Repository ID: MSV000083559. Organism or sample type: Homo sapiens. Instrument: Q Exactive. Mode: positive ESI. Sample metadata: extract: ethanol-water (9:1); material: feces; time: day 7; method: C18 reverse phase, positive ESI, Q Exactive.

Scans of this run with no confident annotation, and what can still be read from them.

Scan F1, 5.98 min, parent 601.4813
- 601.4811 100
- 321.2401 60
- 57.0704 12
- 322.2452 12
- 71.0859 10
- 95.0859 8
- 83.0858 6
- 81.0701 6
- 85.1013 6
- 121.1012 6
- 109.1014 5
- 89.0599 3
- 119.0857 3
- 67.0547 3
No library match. Tentative formulas, best first: C33H65N2O7+, score 0.11. By mass alone: 121.1012 C9H13+, 109.1014 C8H13+, 95.0859 C7H11+, 89.0599 C4H9O2+, 85.1013 C6H13+, 83.0858 C6H11+, 81.0701 C6H9+, 71.0859 C5H11+, 57.0704 C4H9+.

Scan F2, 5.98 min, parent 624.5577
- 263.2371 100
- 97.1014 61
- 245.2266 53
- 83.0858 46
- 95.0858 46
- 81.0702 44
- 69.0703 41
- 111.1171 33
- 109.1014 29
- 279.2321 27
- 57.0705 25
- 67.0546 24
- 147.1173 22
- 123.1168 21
Ion C38H74NO5+, likely [M+NH4]+ of C38H70O5; structure open.
Annotated peaks: 279.2321 = C18H31O2+ | 263.2371 = C18H31O+ | 245.2266 = C18H29+ | 147.1173 = C11H15+ | 123.1168 = C9H15+ | 111.1171 = C8H15+ | 109.1014 = C8H13+ | 97.1014 = C7H13+ | 95.0858 = C7H11+ | 83.0858 = C6H11+ | 81.0702 = C6H9+ | 69.0703 = C5H9+ | 67.0546 = C5H7+ | 57.0705 = C4H9+
Ranked candidates for C38H70O5 [M+NH4]+: CCCCCCC(O)CC=CCCCCCCCC(=O)OC(CC=CCCCCCCCC(=O)OCC)CCCCCC (in silico) 0.06 | 12-(14-hydroxyicos-11-enoyloxy)octadec-9-enoic acid, CCCCCCC(O)CC=CCCCCCCCCCC(=O)OC(CC=CCCCCCCCC(=O)O)CCCCCC 0.06 | none of these 0.88

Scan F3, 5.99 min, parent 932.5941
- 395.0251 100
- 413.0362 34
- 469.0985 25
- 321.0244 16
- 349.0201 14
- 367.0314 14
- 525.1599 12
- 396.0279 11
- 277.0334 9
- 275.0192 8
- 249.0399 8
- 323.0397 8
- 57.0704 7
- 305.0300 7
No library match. No confident formula. By mass alone: 57.0704 C4H9+.

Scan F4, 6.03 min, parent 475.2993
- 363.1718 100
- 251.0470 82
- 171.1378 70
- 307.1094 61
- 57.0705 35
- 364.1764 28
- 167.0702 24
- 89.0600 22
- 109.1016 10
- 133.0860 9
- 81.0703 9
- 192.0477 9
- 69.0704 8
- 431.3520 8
Ion C28H44O4P+, likely [M+H]+ of C28H43O4P; structure open.
Annotated peaks: 363.1718 = C20H28O4P+ | 307.1094 = C16H20O4P+ | 251.0470 = C12H12O4P+ | 109.1016 = C8H13+ | 81.0703 = C6H9+ | 69.0704 = C5H9+ | 57.0705 = C4H9+
Ranked candidates for C28H43O4P [M+H]+: bis(2,4-ditert-butylphenyl) hydrogen phosphate, CC(C)(C)c1ccc(OP(=O)(O)Oc2ccc(C(C)(C)C)cc2C(C)(C)C)c(C(C)(C)C)c1 0.37 | none of these 0.63

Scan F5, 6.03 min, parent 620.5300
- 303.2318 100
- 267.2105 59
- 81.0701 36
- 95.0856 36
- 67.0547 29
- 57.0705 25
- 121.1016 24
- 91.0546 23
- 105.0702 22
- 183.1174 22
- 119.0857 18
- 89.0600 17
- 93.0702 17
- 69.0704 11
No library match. No confident formula. By mass alone: 121.1016 C9H13+, 119.0857 C9H11+, 105.0702 C8H9+, 95.0856 C7H11+, 93.0702 C7H9+, 91.0546 C7H7+, 89.0600 C4H9O2+, 81.0701 C6H9+, 69.0704 C5H9+, 67.0547 C5H7+, 57.0705 C4H9+.

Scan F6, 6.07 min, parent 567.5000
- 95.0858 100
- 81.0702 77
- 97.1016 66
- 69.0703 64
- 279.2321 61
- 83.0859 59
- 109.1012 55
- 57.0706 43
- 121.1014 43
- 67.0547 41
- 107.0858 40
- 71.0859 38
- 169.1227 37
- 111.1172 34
Ion C35H67O5+, likely [M+H]+ of C35H66O5; structure open.
Annotated peaks: 279.2321 = C18H31O2+ | 169.1227 = C10H17O2+ | 121.1014 = C9H13+ | 111.1172 = C8H15+ | 109.1012 = C8H13+ | 107.0858 = C8H11+ | 97.1016 = C7H13+ | 95.0858 = C7H11+ | 83.0859 = C6H11+ | 81.0702 = C6H9+ | 71.0859 = C5H11+ | 69.0703 = C5H9+ | 67.0547 = C5H7+ | 57.0706 = C4H9+

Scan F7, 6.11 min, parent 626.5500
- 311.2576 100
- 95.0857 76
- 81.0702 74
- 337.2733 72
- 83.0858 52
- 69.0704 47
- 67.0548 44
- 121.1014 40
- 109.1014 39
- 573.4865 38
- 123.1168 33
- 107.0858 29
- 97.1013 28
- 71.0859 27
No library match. Tentative formulas, best first: C41H72NO3+, score 0.67. Under C41H72NO3+: fragments: 337.2733 C21H37O3+, 311.2576 C19H35O3+, 123.1168 C9H15+, 121.1014 C9H13+, 109.1014 C8H13+, 107.0858 C8H11+, 97.1013 C7H13+, 95.0857 C7H11+, 83.0858 C6H11+, 81.0702 C6H9+, 71.0859 C5H11+, 69.0704 C5H9+, 67.0548 C5H7+.

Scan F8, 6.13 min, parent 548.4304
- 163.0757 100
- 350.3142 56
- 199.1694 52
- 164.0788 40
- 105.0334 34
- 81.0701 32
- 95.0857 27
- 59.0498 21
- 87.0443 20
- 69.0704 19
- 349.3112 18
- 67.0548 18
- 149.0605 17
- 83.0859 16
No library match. No confident formula. By mass alone: 95.0857 C7H11+, 87.0443 C4H7O2+, 83.0859 C6H11+, 81.0701 C6H9+, 69.0704 C5H9+, 67.0548 C5H7+, 59.0498 C3H7O+.
